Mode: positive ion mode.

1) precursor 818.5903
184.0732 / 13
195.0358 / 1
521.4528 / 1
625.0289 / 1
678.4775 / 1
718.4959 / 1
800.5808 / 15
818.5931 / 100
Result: Ion C44H85NO10P+, likely [M+H]+ of C44H84NO10P; structure open. Likely class: Glycerophospholipids. (p = 0.80). RT = 254 s.
Fragment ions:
184.0732 C5H15NO4P+
800.5808 C44H83NO9P+ loss of H2O
818.5931 C44H85NO10P+ (precursor)

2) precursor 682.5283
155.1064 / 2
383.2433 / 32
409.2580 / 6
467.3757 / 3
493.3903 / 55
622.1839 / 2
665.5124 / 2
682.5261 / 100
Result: Ion formula probably C39H72NO8+. RT = 290 s.
Fragment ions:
155.1064 C9H15O2+
383.2433 C21H35O6+
409.2580 C23H37O6+
467.3757 C28H51O5+
493.3903 C30H53O5+ loss of C9H19NO3
682.5261 C39H72NO8+ (precursor)

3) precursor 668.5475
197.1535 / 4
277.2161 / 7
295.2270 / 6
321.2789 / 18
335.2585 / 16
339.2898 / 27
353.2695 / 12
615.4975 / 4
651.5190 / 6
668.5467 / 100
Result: Ion formula probably C39H74NO7+. RT = 294 s.
Fragment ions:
197.1535 C12H21O2+
277.2161 C18H29O2+
295.2270 C18H31O3+
321.2789 C21H37O2+
335.2585 C21H35O3+
339.2898 C21H39O3+
353.2695 C21H37O4+
615.4975 C39H67O5+ loss of 2 H2O + NH3
651.5190 C39H71O7+ loss of NH3
668.5467 C39H74NO7+ (precursor)

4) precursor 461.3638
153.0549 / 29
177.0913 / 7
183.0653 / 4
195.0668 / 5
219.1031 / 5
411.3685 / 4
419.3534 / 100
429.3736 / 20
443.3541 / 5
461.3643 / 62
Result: Ion formula probably C29H49O4+. This spectrum alone may not be enough to confirm it. (p = 0.55). RT = 299 s.
Fragment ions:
153.0549 C8H9O3+
177.0913 C11H13O2+
183.0653 C9H11O4+
195.0668 C10H11O4+
219.1031 C13H15O3+
419.3534 C27H47O3+ loss of C2H2O
443.3541 C29H47O3+ loss of H2O
461.3643 C29H49O4+ (precursor)

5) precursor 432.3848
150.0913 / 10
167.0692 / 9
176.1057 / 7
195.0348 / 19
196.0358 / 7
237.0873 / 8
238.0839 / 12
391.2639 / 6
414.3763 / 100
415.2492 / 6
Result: Ion formula probably C28H50NO2+. (p = 0.86). RT = 263 s.
Candidates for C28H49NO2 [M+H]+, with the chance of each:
13% Cc1c(C)c2c(c(N)c1O)CCC(C)(CCCC(C)CCCC(C)CCCC(C)C)O2
87% other
Fragment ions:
150.0913 C9H12NO+
414.3763 C28H48NO+ loss of H2O

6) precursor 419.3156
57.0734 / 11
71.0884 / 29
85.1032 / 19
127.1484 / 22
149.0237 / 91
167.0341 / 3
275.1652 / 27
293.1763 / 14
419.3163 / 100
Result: Likely Diisononyl phthalate, CC(C)CCCCCCOC(=O)c1ccccc1C(=O)OCCCCCCC(C)C or a close isomer (C26H42O4, [M+H]+). Likely class: Benzene and substituted derivatives. (p = 0.88). RT = 279 s.
Candidates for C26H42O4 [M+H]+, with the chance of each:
42% Diisononyl phthalate, CC(C)CCCCCCOC(=O)c1ccccc1C(=O)OCCCCCCC(C)C
8% Bis(3,5,5-trimethylhexyl) phthalate, CC(CCOC(=O)c1ccccc1C(=O)OCCC(C)CC(C)(C)C)CC(C)(C)C
50% other
Fragment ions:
127.1484 C9H19+
149.0237 C8H5O3+
275.1652 C17H23O3+ loss of C9H20O
293.1763 C17H25O4+ loss of C9H18
419.3163 C26H43O4+ (precursor)

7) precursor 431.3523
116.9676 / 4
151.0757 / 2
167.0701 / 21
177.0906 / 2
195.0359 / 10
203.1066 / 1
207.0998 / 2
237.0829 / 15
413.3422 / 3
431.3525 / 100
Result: Ion formula probably C28H47O3+. RT = 296 s

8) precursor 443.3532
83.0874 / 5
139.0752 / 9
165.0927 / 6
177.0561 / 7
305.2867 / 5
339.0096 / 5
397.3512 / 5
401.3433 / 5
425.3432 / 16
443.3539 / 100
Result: The ion is C29H47O3+. RT = 259 s

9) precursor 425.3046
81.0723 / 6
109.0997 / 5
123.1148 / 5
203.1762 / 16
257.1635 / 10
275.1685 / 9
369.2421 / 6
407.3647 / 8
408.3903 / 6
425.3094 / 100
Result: Ion formula probably C28H41O3+. This spectrum alone may not be enough to confirm it. RT = 279 s

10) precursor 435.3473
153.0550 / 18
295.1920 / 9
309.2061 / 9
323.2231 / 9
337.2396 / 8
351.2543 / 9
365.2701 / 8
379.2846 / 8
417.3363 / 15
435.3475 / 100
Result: Ion formula probably C27H47O4+. (p = 0.78). RT = 266 s.
Fragment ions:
153.0550 C8H9O3+
295.1920 C17H27O4+ loss of C10H20
309.2061 C18H29O4+ loss of C9H18
323.2231 C19H31O4+ loss of C8H16
337.2396 C20H33O4+ loss of C7H14
351.2543 C21H35O4+ loss of C6H12
365.2701 C22H37O4+ loss of C5H10
379.2846 C23H39O4+ loss of C4H8
417.3363 C27H45O3+ loss of H2O
435.3475 C27H47O4+ (precursor)

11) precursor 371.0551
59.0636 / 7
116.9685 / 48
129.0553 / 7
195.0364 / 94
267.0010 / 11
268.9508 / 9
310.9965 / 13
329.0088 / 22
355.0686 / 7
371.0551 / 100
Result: Likely metal adduct ion. (p = 0.78). RT = 258 s

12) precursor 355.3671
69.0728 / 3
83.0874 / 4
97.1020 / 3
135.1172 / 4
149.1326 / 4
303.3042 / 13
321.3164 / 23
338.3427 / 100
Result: Ion formula probably C22H47N2O+. (p = 0.81). RT = 265 s.
Fragment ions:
135.1172 C10H15+
338.3427 C22H44NO+ loss of NH3

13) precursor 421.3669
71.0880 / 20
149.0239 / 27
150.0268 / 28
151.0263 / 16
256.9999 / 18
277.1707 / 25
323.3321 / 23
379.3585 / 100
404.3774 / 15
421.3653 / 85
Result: Ion formula probably C27H49O3+. A better scan would help confirm this. RT = 279 s

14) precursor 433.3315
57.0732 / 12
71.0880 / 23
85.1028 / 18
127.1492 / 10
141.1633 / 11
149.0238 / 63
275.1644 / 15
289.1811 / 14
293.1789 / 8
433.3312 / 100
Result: Ion C27H45O4+, likely [M+H]+ of C27H44O4; structure open. Likely class: Benzene and substituted derivatives. (p = 0.99). RT = 299 s.
Candidates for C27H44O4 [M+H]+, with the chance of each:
30% 2-O-decyl 1-O-nonyl benzene-1,2-dicarboxylate, CCCCCCCCCCOC(=O)c1ccccc1C(=O)OCCCCCCCCC
3% CC(C)CCCCCCCOC(=O)c1ccccc1C(=O)OCCCCCCC(C)C
3% CC(CCCOC(=O)c1ccccc1C(=O)OCCC(C)CC(C)(C)C)CC(C)(C)C (in silico)
64% other
Fragment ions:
127.1492 C9H19+
141.1633 C10H21+
149.0238 C8H5O3+
275.1644 C17H23O3+ loss of C10H22O
289.1811 C18H25O3+ loss of C9H20O
433.3312 C27H45O4+ (precursor)

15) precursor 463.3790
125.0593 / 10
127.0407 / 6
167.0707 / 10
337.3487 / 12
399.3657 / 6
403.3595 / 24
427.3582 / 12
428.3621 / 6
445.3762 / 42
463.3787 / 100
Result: Ion C29H51O4+, likely [M+H]+ of C29H50O4; structure open. A better scan would help confirm this. (p = 0.74). RT = 289 s.
Candidates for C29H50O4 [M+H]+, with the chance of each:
10% CC1=C(C)C(=O)C2(CCC(C)(O)CCCC(C)CCCC(C)CCCC(C)C)OC2(C)C1=O
9% Alpha-Tocospiro A, CC(=O)C1(O)C(C)=C(C)C(=O)C12CCC(C)(CCCC(C)CCCC(C)CCCC(C)C)O2
9% CC1=C(CCC(C)(O)CCCC(C)CCCC(C)CCCC(C)C)C(=O)C2(C)OC2(C)C1=O
4% CC(=O)C12OC(C)(CCCC(C)CCCC(C)CCCC(C)C)CCC1(O)C(=O)C(C)=C2C
3% CC1=C2CCC(C)(CCCC(C)CCCC(C)CCCC(C)C)OC23OC3(C)C(C)(O)C1=O
65% other
Fragment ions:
125.0593 C7H9O2+
167.0707 C9H11O3+
337.3487 C23H45O+ loss of C6H6O3
399.3657 C28H47O+ loss of CH2O2 + H2O
403.3595 C27H47O2+ loss of C2H4O2
427.3582 C29H47O2+ loss of 2 H2O
463.3787 C29H51O4+ (precursor)

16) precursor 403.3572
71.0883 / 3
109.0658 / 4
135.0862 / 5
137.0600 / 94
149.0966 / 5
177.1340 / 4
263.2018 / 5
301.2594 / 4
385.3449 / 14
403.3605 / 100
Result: Ion C27H47O2+, likely [M+H]+ of C27H46O2; structure open. A better scan would help confirm this. (p = 0.76). RT = 301 s.
Candidates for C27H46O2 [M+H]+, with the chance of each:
28% delta-Tocopherol, Cc1cc(O)cc2c1OC(C)(CCCC(C)CCCC(C)CCCC(C)C)CC2
6% 20S-Hydroxycholesterol, CC(C)CCCC(C)(O)C1CCC2C3CC=C4CC(O)CCC4(C)C3CCC21C
5% Cc1c(O)ccc2c1CCC(C)(CCCC(C)CCCC(C)CCCC(C)C)O2
4% Cc1cc2c(cc1O)CCC(C)(CCCC(C)CCCC(C)CCCC(C)C)O2
57% other
Fragment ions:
137.0600 C8H9O2+
149.0966 C10H13O+
263.2018 C17H27O2+ loss of C10H20
385.3449 C27H45O+ loss of H2O
403.3605 C27H47O2+ (precursor)

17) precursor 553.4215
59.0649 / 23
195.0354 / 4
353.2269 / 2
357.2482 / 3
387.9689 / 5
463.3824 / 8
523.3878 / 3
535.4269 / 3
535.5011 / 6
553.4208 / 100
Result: The ion is C31H57N2O6+. Another ion of the same compound would help confirm this. RT = 300 s

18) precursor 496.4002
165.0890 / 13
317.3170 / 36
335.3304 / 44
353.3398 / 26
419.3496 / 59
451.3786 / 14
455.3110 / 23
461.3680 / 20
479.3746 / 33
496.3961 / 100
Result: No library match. No formula scored well. Mass differences fit NH3 to 479.3746, CH3NO to 451.3786. RT = 281 s

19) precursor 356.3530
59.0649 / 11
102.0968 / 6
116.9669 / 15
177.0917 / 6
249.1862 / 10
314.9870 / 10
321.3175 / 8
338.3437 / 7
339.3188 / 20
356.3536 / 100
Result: Ion formula probably C22H46NO2+. RT = 258 s

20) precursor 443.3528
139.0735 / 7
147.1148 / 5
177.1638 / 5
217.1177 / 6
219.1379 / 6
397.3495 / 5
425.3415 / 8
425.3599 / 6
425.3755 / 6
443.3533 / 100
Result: The ion is C29H47O3+. RT = 288 s

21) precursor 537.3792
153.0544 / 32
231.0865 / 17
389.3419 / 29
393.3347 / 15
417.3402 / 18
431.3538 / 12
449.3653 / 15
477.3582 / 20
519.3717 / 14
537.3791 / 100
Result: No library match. No formula scored well. Mass differences fit H2O to 519.3717, C2H4O2 to 477.3582. RT = 297 s

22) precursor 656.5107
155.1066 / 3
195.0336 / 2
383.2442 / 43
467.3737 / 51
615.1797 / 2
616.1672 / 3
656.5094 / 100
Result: Ion formula probably C37H70NO8+. RT = 280 s.
Fragment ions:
155.1066 C9H15O2+
383.2442 C21H35O6+
467.3737 C28H51O5+ loss of C9H19NO3
656.5094 C37H70NO8+ (precursor)

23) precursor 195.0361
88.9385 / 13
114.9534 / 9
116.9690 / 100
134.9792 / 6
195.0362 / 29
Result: Likely inorganic or metal-containing ion. (p = 0.80). RT = 278 s

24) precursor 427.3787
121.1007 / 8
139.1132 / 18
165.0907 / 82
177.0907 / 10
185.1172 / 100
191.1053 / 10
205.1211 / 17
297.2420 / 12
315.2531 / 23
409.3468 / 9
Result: Ion C26H51O4+, likely [M+H]+ of C26H50O4; structure open. (p = 1.00). RT = 326 s.
Candidates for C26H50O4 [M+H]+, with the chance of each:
30% Dioctyl sebacate, CCCCCCCCOC(=O)CCCCCCCCC(=O)OCCCCCCCC
9% bis (2ethylhexyl) sebacate, CCCCC(CC)COC(=O)CCCCCCCCC(=O)OCC(CC)CCCC
6% bis(6-methylheptyl) decanedioate, CC(C)CCCCCOC(=O)CCCCCCCCC(=O)OCCCCCC(C)C
55% other
Fragment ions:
121.1007 C9H13+
139.1132 C9H15O+
165.0907 C10H13O2+
185.1172 C10H17O3+
297.2420 C18H33O3+ loss of C8H18O
315.2531 C18H35O4+ loss of C8H16

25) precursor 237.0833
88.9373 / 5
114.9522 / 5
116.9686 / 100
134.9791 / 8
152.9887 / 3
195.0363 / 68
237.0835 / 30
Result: Reads as calcium adduct ion (CaC8H21O3S+). (p = 0.93). RT = 283 s

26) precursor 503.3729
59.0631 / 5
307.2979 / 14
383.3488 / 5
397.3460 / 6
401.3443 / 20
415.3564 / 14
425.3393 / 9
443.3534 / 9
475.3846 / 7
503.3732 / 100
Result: Ion formula probably C31H51O5+. (p = 0.79). RT = 281 s.
Fragment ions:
397.3460 C28H45O+ loss of C3H6O4
401.3443 C27H45O2+ loss of C4H6O3
415.3564 C28H47O2+ loss of C3H4O3
425.3393 C29H45O2+ loss of C2H6O3
443.3534 C29H47O3+ loss of C2H4O2
503.3732 C31H51O5+ (precursor)

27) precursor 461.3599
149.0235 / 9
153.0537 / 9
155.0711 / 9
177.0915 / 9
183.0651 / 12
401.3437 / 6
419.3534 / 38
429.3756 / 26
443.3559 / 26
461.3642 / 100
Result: Ion formula probably C29H49O4+. A better scan would help confirm this. (p = 0.77). RT = 334 s.
Candidates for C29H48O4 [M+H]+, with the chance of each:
6% 1-O-decyl 2-O-undecyl benzene-1,2-dicarboxylate, CCCCCCCCCCCOC(=O)c1ccccc1C(=O)OCCCCCCCCCC
4% CC(C)CCCCCCCCOC(=O)c1ccccc1C(=O)OCCCCCCCC(C)C
90% other
Fragment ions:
149.0235 C8H5O3+
155.0711 C8H11O3+
177.0915 C11H13O2+
183.0651 C9H11O4+
401.3437 C27H45O2+ loss of C2H4O2
419.3534 C27H47O3+ loss of C2H2O
443.3559 C29H47O3+ loss of H2O
461.3642 C29H49O4+ (precursor)

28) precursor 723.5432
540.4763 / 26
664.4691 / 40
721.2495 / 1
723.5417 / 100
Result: Tentatively the lipid SM 34:2;O2 (C39H77N2O6P, [M+Na]+). (p = 0.55). RT = 310 s.
Fragment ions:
664.4691 C36H68NNaO6P+ loss of C3H9N
723.5417 C39H77N2NaO6P+ (precursor)

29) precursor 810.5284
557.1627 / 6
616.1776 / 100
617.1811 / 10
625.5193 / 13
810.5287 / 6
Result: Ion formula probably C44H77NO10P+. Some main peaks are unassigned, so the spectrum may be mixed. RT = 333 s

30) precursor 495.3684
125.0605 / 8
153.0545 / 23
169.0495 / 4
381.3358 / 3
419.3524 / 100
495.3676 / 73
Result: Ion formula probably C29H51O6+. A better scan would help confirm this. (p = 0.76). RT = 289 s.
Fragment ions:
125.0605 C7H9O2+
153.0545 C8H9O3+
419.3524 C27H47O3+ loss of C2H4O3
495.3676 C29H51O6+ (precursor)

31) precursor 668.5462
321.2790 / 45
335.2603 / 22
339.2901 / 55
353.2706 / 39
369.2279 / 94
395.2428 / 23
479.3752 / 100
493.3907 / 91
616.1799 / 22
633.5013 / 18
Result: Ion formula probably C39H74NO7+. RT = 272 s.
Fragment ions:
321.2790 C21H37O2+
335.2603 C21H35O3+
339.2901 C21H39O3+
353.2706 C21H37O4+
369.2279 C20H33O6+
479.3752 C29H51O5+ loss of C10H23NO2
493.3907 C30H53O5+ loss of C9H21NO2

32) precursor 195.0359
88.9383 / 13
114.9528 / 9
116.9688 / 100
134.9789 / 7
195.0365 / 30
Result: Likely inorganic or metal-containing ion. (p = 0.80). RT = 257 s

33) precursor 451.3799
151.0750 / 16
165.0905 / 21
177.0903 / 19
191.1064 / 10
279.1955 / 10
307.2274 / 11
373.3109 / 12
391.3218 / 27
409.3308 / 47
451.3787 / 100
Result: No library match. Tentative formulas, best first: C28H51O4+, score 0.76. Under C28H51O4+: peaks explained: 409.3308 C25H45O4+, 391.3218 C25H43O3+, 373.3109 C25H41O2+, 307.2274 C19H31O3+, 279.1955 C17H27O3+, 191.1064 C12H15O2+, 177.0903 C11H13O2+, 165.0905 C10H13O2+, 151.0750 C9H11O2+. RT = 329 s

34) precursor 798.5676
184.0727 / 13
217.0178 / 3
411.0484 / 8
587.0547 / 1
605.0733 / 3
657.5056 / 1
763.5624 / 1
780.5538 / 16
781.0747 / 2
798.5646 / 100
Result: Likely the lipid PC 36:4;O (C44H80NO9P, [M+H]+). (p = 0.71). RT = 287 s.
Fragment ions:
184.0727 C5H15NO4P+
780.5538 C44H79NO8P+ loss of H2O
798.5646 C44H81NO9P+ (precursor)

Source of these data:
Organism: Homo sapiens
Sample metadata: method: QTOF positive mode; material: white subcutaneous adipose tissue
Project: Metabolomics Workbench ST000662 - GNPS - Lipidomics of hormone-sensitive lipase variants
Tags: Metabolomics Workbench, ST000662, MS analysis
